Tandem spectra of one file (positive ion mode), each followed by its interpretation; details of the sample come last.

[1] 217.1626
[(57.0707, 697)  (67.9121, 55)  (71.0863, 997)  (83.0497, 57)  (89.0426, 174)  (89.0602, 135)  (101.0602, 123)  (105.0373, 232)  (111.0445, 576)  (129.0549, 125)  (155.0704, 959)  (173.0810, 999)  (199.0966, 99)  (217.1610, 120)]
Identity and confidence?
Low-mass fragments fit 71.0863 C5H11+. No formula scored well. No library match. RT 9.8 min.

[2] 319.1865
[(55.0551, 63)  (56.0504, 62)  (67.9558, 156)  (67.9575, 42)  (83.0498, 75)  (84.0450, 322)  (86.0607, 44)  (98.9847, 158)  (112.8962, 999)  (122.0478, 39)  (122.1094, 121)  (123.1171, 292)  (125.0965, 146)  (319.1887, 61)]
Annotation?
Low-mass fragments fit 125.0965 C8H13O+, 123.1171 C9H15+, 84.0450 C4H6NO+, 83.0498 C5H7O+. No formula scored well. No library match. RT 9.8 min.

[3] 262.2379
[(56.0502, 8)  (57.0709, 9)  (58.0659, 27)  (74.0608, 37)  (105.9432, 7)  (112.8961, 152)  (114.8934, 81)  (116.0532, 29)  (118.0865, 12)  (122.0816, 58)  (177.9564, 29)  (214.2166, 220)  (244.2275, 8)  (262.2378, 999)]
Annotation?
C14H32NO3+; most likely C14H31NO3 as [M+H]+. No structure assigned. RT 9.8 min.
Assigned peaks: 58.0659 = C3H8N+; 74.0608 = C3H8NO+ (loss of C11H24O2); 118.0865 = C5H12NO2+ (loss of C9H20O); 122.0816 = C4H12NO3+ (loss of C10H20); 214.2166 = C13H28NO+ (loss of CH4O2); 262.2378 = C14H32NO3+ precursor

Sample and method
Source given for the study: Bathymodiolus antarcticus|1684310
Acquired on: Q Exactive
Preparation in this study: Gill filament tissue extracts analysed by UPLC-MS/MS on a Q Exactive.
Material: gill filament
Study: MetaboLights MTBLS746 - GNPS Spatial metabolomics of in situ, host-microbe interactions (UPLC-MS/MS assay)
